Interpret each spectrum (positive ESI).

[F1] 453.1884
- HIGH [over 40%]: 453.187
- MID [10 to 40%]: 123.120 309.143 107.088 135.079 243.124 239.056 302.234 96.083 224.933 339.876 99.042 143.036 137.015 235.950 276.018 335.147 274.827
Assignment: Best ion formula, uncertain: C24H30NaO7+. A better scan would help confirm this. RT = 348 s

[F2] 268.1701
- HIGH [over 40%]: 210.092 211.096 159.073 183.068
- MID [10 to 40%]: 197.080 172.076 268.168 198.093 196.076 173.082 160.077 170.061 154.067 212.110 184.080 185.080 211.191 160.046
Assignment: The ion is C18H22NO+. A better scan would help confirm this. Some main peaks are unassigned, so the spectrum may be mixed. RT = 354 s

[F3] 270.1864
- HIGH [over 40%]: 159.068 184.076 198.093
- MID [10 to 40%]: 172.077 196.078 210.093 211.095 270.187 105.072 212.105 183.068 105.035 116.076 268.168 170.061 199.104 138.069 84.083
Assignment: Candidate ion formulas, none certain: C18H24NO+ (score 0.79, explains 45%). Top candidate: [M+H]+ of C18H23NO. If C18H24NO+: fragments: 198.093 C13H12NO+, 184.076 C12H10NO+, 172.077 C11H10NO+, 170.061 C11H8NO+. RT = 358 s

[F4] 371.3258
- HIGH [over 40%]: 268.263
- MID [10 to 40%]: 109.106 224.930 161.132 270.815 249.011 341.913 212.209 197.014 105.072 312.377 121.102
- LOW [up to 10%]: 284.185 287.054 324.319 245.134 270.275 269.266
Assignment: The ion is C21H43N2O3+. A better scan would help confirm this. Estimated probability 0.91. RT = 364 s.
Annotated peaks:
- 121.102 C9H13+
- 161.132 C12H17+
- 268.263 C17H34NO+

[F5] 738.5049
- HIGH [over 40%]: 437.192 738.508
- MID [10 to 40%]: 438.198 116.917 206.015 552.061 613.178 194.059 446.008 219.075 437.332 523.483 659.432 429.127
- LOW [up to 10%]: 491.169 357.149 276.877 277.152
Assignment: Best ion formula, uncertain: C41H73NO8P+. A better scan would help confirm this. RT = 372 s

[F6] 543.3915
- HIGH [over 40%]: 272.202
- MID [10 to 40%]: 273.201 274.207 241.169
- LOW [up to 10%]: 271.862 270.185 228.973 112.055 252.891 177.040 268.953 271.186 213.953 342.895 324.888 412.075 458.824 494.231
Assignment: Best ion formula, uncertain: C36H51N2O2+. A better scan would help confirm this. Estimated probability 0.83. RT = 376 s.
Annotated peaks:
- 241.169 C16H21N2+
- 270.185 C18H24NO+
- 272.202 C18H26NO+

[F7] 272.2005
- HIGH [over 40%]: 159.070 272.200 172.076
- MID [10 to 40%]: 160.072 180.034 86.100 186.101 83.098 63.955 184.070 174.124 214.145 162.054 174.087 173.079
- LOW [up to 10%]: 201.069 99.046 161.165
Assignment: Ion C18H26NO+, likely [M+H]+ of C18H25NO; structure open. Some main peaks are unassigned, so the spectrum may be mixed. RT = 388 s

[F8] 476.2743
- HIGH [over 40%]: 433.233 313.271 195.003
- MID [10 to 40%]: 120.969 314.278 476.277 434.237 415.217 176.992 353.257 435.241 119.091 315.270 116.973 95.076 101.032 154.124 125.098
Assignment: A weak lead: LPE 16:0, C21H44NO7P, [M+Na]+. Estimated probability 0.59. RT = 401 s.
Annotated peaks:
- 120.969 C2H2O4P+
- 176.992 C3H7NaO5P+
- 195.003 C3H9NaO6P+
- 313.271 C19H37O3+
- 433.233 C19H39NaO7P+ (C2H5N lost)

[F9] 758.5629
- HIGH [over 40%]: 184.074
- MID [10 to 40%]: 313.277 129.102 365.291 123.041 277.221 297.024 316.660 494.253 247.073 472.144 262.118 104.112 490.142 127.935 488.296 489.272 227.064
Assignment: The ion is C42H81NO8P+. A better scan would help confirm this. Some main peaks are unassigned, so the spectrum may be mixed. RT = 407 s

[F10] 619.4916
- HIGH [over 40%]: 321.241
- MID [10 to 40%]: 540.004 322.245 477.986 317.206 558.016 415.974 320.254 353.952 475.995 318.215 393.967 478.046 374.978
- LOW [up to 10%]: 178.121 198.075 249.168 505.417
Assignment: The ion is C36H68NaO6+. A better scan would help confirm this. RT = 430 s

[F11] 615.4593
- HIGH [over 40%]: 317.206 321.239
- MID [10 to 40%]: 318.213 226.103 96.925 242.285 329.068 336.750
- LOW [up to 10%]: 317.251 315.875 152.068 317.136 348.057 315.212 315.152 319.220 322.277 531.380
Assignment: Best ion formula, uncertain: C36H64NaO6+. RT = 430 s.
Annotated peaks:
- 317.206 C18H30NaO3+
- 321.239 C18H34NaO3+

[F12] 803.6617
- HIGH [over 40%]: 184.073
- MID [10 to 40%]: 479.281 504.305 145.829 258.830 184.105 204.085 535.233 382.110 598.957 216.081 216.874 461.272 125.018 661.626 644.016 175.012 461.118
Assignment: The ion is C45H92N2O7P+. A better scan would help confirm this. RT = 439 s

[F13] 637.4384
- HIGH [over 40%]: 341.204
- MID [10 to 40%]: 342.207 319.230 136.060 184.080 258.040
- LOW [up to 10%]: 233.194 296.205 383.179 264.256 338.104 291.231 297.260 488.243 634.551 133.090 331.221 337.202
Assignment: Best ion formula, uncertain: C35H61N2O8+. A better scan would help confirm this. Estimated probability 0.70. RT = 445 s.
Annotated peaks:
- 136.060 C4H10NO4+
- 184.080 C5H14NO6+
- 258.040 C13H8NO5+
- 291.231 C19H31O2+
- 296.205 C13H30NO6+
- 297.260 C22H33+
- 331.221 C16H31N2O5+
- 337.202 C19H29O5+
- 383.179 C18H27N2O7+

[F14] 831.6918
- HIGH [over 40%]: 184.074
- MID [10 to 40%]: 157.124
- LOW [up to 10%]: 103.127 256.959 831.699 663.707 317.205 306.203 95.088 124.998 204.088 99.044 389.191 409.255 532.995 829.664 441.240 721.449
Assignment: Best ion formula, uncertain: C47H96N2O7P+. A better scan would help confirm this. Estimated probability 0.72. RT = 470 s.
Annotated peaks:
- 99.044 C5H7O2+
- 124.998 C4HN2O3+
- 184.074 C5H15NO4P+
- 831.699 C47H96N2O7P+ precursor

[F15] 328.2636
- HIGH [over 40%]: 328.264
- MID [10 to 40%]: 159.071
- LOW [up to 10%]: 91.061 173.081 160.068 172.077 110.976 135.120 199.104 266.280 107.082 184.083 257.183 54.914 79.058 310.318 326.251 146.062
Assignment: The ion is C22H34NO+. A better scan would help confirm this. RT = 472 s

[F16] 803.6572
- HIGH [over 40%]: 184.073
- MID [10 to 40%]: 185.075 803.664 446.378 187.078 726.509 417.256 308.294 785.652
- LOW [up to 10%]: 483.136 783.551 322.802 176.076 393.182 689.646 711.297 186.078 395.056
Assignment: Best ion formula, uncertain: C45H92N2O7P+. A better scan would help confirm this. Estimated probability 0.88. RT = 480 s.
Annotated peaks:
- 184.073 C5H15NO4P+
- 308.294 C20H38NO+
- 446.378 C25H53NO3P+
- 785.652 C45H90N2O6P+ (H2O lost)
- 803.664 C45H92N2O7P+ precursor

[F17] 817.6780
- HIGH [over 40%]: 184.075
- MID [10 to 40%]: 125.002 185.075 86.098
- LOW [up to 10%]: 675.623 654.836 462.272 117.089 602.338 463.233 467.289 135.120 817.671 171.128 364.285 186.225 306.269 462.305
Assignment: Ion C46H94N2O7P+, likely [M+NH4]+ of C46H90NO7P; structure open. Class: Glycerophospholipids. Estimated probability 0.75. RT = 482 s.
Annotated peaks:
- 364.285 C22H38NO3+
- 467.289 C21H44N2O7P+
- 817.671 C46H94N2O7P+ precursor

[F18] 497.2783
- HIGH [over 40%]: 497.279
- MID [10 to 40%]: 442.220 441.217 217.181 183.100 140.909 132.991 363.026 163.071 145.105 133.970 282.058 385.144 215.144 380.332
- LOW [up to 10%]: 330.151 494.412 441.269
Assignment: Best ion formula, uncertain: C28H43NaO4P+. Another ion of the same compound would help confirm this. RT = 494 s

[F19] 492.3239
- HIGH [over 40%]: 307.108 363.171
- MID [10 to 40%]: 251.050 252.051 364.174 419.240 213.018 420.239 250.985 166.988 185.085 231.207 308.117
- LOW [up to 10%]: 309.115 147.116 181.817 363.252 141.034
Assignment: Best ion formula, uncertain: C28H47NO4P+. Class: Organic phosphoric acids and derivatives. Estimated probability 0.66. RT = 494 s.
Annotated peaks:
- 147.116 C11H15+
- 307.108 C16H20O4P+
- 363.171 C20H28O4P+

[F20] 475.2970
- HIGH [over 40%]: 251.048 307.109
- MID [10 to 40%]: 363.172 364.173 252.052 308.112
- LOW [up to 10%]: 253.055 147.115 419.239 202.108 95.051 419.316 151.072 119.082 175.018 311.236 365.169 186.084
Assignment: Ion C28H44O4P+, likely [M+H]+ of C28H43O4P; structure open. Class: Organic phosphoric acids and derivatives. Estimated probability 0.86. RT = 495 s.
Ranked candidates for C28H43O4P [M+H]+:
- bis(2,4-ditert-butylphenyl) hydrogen phosphate, CC(C)(C)c1ccc(OP(=O)(O)Oc2ccc(C(C)(C)C)cc2C(C)(C)C)c(C(C)(C)C)c1 (0.30)
- bis(2,6-ditert-butylphenyl) hydrogen phosphate, CC(C)(C)c1cccc(C(C)(C)C)c1OP(=O)(O)Oc1c(C(C)(C)C)cccc1C(C)(C)C (0.07)
- CC(C)(C)CC(C)(C)c1ccc(OP(=O)(O)Oc2ccc(C(C)(C)CC(C)(C)C)cc2)cc1 (0.04)
- bis(3,5-ditert-butylphenyl) hydrogen phosphate, CC(C)(C)c1cc(OP(=O)(O)Oc2cc(C(C)(C)C)cc(C(C)(C)C)c2)cc(C(C)(C)C)c1 (0.03)
- none of these (0.56)
Annotated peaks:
- 307.109 C16H20O4P+
- 363.172 C20H28O4P+

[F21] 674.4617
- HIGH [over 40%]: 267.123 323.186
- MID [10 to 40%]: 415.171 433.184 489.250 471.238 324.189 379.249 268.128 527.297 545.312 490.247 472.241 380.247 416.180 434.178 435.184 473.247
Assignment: Likely CC(C)(C)c1cc(CCC(=O)OCC(CO)(CO)COC(=O)CCc2cc(C(C)(C)C)c(O)c(C(C)(C)C)c2)cc(C(C)(C)C)c1O (C39H60O8, [M+NH4]+). Estimated probability 0.74. RT = 510 s.
Ranked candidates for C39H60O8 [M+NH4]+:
- CC(C)(C)c1cc(CCC(=O)OCC(CO)(CO)COC(=O)CCc2cc(C(C)(C)C)c(O)c(C(C)(C)C)c2)cc(C(C)(C)C)c1O (0.74)
- none of these (0.26)
Annotated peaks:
- 267.123 C14H19O5+
- 323.186 C18H27O5+
- 379.249 C22H35O5+
- 433.184 C23H29O8+
- 434.178 C22H28NO8+
- 489.250 C27H37O8+
- 490.247 C26H36NO8+
- 545.312 C31H45O8+

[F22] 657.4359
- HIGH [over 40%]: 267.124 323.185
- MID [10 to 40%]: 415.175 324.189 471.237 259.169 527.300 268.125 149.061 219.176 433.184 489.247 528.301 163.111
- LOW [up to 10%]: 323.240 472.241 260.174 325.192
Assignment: Tentatively CC(C)(C)c1cc(CCC(=O)OCC(CO)(CO)COC(=O)CCc2cc(C(C)(C)C)c(O)c(C(C)(C)C)c2)cc(C(C)(C)C)c1O (C39H60O8, [M+H]+). Class: Benzene and substituted derivatives. Estimated probability 0.63. RT = 511 s.
Ranked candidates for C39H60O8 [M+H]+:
- CC(C)(C)c1cc(CCC(=O)OCC(CO)(CO)COC(=O)CCc2cc(C(C)(C)C)c(O)c(C(C)(C)C)c2)cc(C(C)(C)C)c1O (0.63)
- CC(C)(C)c1cc(CCC(=O)OCC(C)(COC(=O)CCc2cc(C(C)(C)C)c(O)c(C(C)(C)C)c2)C(O)O)cc(C(C)(C)C)c1O (0.07)
- none of these (0.30)
Annotated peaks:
- 149.061 C9H9O2+
- 163.111 C11H15O+
- 259.169 C17H23O2+
- 267.124 C14H19O5+
- 323.185 C18H27O5+
- 415.175 C23H27O7+
- 433.184 C23H29O8+
- 471.237 C27H35O7+
- 489.247 C27H37O8+
- 527.300 C31H43O7+

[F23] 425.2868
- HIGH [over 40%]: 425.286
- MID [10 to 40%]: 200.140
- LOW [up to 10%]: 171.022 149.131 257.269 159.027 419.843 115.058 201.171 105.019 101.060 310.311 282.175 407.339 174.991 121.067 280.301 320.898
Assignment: Best ion formula, uncertain: C22H42NaO6+. Another ion of the same compound would help confirm this. RT = 515 s

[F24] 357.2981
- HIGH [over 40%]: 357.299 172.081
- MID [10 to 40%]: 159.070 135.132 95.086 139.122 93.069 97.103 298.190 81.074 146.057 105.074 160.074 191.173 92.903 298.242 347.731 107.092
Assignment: Best ion formula, uncertain: C21H41O4+. A better scan would help confirm this. RT = 521 s

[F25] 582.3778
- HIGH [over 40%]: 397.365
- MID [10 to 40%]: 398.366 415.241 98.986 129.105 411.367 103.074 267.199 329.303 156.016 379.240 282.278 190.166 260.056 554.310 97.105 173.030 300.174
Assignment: A weak lead: LPS 22:0, C28H56NO9P, [M+H]+. A better scan would help confirm this. Estimated probability 0.70. RT = 524 s.
Annotated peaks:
- 103.074 C5H11O2+
- 282.278 C18H36NO+
- 329.303 C20H41O3+
- 397.365 C25H49O3+
- 398.366 C24H48NO3+

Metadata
Study organism: Homo sapiens
MS platform: maXis
Preparation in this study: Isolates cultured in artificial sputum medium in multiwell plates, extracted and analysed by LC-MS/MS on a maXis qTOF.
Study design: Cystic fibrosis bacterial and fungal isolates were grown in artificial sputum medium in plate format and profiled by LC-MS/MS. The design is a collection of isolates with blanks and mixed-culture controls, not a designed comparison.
Medium: artificial sputum medium
Material: culture
Data set: CF Strains ASM Media
Keywords: Cystic Fibrosis, isolates, pathogen
